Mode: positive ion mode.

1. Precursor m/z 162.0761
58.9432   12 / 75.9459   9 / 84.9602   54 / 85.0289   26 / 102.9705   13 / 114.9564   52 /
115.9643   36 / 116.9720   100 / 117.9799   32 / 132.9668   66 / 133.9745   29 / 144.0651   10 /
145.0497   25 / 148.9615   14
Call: Tentative composition C6H12NO4+. Much of the strong signal is not assigned to this ion. It comes off at 207 s.

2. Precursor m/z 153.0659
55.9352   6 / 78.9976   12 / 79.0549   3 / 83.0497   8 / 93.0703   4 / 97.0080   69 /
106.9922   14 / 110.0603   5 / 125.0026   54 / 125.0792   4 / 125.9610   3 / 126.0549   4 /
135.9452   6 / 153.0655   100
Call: The ion is C7H9N2O2+. Much of the strong signal is not assigned to this ion. It comes off at 207 s.

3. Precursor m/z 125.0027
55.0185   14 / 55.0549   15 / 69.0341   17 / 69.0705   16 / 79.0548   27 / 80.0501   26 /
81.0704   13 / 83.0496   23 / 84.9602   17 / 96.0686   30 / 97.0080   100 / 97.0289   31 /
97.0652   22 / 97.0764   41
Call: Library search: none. Formula: undetermined. Mass differences fit CO to 97.0080. It comes off at 210 s.

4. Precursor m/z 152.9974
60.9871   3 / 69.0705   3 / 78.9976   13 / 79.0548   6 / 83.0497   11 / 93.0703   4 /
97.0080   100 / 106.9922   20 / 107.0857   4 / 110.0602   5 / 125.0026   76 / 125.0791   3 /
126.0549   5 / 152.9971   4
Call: Reads as metal adduct ion. It comes off at 211 s.

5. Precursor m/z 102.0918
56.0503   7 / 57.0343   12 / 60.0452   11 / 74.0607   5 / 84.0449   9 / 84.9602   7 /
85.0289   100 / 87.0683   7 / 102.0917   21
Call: The ion is C5H12NO+. Much of the strong signal is not assigned to this ion. It comes off at 213 s.

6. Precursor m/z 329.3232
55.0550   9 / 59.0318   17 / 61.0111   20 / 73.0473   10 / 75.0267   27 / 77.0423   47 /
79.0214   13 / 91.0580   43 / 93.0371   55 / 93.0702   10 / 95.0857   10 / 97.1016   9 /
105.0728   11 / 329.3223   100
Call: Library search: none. Formula: undetermined. By mass alone: 97.1016 C7H13+, 95.0857 C7H11+, 93.0702 C7H9+. It comes off at 213 s.

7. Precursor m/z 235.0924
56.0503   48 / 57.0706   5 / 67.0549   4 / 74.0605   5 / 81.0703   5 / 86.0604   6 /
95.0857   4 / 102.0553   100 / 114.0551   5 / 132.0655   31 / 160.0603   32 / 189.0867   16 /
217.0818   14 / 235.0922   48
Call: Tentatively Ethylenediaminetriacetic acid, O=C(O)CNCCN(CC(=O)O)CC(=O)O (C8H14N2O6, [M+H]+). Class: Carboxylic acids and derivatives. It comes off at 213 s.
Candidates for C8H14N2O6 [M+H]+, with the chance of each: 0.60 Ethylenediaminetriacetic acid, O=C(O)CNCCN(CC(=O)O)CC(=O)O | 0.40 not listed
Annotated peaks: 56.0503 C3H6N+ (C5H9NO6 lost) | 57.0706 C4H9+ (C4H6N2O6 lost) | 67.0549 C5H7+ (C3H8N2O6 lost) | 74.0605 C3H8NO+ (C5H7NO5 lost) | 81.0703 C6H9+ (C2H6N2O6 lost) | 86.0604 C4H8NO+ (C4H7NO5 lost) | 95.0857 C7H11+ (CH4N2O6 lost) | 102.0553 C4H8NO2+ (C4H7NO4 lost) | 114.0551 C5H8NO2+ (C3H7NO4 lost) | 132.0655 C5H10NO3+ (C3H5NO3 lost) | 160.0603 C6H10NO4+ (C2H5NO2 lost) | 189.0867 C7H13N2O4+ (CH2O2 lost) | 217.0818 C8H13N2O5+ (H2O lost) | 235.0922 C8H15N2O6+ precursor

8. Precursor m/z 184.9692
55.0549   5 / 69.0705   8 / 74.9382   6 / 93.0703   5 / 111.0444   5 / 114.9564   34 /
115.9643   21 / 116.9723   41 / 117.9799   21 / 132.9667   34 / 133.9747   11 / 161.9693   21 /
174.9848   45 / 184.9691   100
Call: Reads as inorganic or metal-containing ion. It comes off at 214 s.

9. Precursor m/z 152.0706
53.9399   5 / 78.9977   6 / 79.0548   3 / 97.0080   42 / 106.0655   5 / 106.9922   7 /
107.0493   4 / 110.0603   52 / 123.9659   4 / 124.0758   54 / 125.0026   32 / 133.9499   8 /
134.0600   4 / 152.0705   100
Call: [M+H]+ of C8H9NO2; a weak lead is Acetaminophen, CC(=O)Nc1ccc(O)cc1 or something close to it. It comes off at 215 s.
Candidates for C8H9NO2 [M+H]+, with the chance of each: 0.43 Acetaminophen, CC(=O)Nc1ccc(O)cc1 | 0.57 not listed
Annotated peaks: 79.0548 C6H7+ (C2H3NO2 lost) | 106.0655 C7H8N+ (CH2O2 lost) | 107.0493 C7H7O+ (CH3NO lost) | 110.0603 C6H8NO+ (C2H2O lost) | 124.0758 C7H10NO+ (CO lost) | 134.0600 C8H8NO+ (H2O lost) | 152.0705 C8H10NO2+ precursor

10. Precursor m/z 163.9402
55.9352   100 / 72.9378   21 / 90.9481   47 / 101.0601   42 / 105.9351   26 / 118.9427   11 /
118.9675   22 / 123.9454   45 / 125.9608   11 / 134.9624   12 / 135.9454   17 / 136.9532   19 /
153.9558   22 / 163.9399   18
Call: Reads as inorganic or metal-containing ion. It comes off at 217 s.

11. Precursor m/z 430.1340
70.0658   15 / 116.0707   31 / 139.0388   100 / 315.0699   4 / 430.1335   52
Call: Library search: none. Formula: undetermined. By mass alone: 116.0707 C5H10NO2+, 70.0658 C4H8N+. Often a marker: 70.0658 (proline immonium); isomers are possible. It comes off at 219 s.

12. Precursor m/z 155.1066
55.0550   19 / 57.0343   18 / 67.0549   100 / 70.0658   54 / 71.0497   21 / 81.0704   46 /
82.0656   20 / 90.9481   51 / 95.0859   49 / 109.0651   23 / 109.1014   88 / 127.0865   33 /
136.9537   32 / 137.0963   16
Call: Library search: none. Formula: undetermined. Mass differences fit H2O to 137.0963, CH2O2 to 109.1014, C2H6O to 109.0651, C2H4O2 to 95.0859. By mass alone: 137.0963 C9H13O+, 127.0865 C6H11N2O+, 109.1014 C8H13+, 109.0651 C7H9O+, 95.0859 C7H11+, 82.0656 C5H8N+, 81.0704 C6H9+, 71.0497 C4H7O+, 67.0549 C5H7+. It comes off at 219 s.

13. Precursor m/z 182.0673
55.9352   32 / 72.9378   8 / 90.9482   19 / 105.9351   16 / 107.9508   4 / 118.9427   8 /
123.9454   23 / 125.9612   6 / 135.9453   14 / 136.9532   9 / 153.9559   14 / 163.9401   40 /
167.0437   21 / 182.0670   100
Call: Tentative composition C6H8N5O2+. It comes off at 222 s.

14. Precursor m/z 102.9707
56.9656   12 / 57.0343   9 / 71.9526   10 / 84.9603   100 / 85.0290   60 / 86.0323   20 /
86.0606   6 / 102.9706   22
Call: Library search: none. Formula: undetermined. Mass differences fit H2O to 84.9603, CH2O2 to 56.9656. It comes off at 224 s.

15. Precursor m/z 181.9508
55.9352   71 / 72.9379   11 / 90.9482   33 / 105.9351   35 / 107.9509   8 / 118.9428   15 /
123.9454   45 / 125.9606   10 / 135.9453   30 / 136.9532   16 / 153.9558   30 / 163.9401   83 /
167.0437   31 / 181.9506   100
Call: Reads as inorganic or metal-containing ion. It comes off at 224 s.

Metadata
Species: Homo sapiens
Mass spectrometer: Q Exactive Plus
Study design: Demo dataset from two patients with COVID-19, prepared for a feature-based molecular networking workshop.
Sample metadata: clinical group: COVID-19
Study: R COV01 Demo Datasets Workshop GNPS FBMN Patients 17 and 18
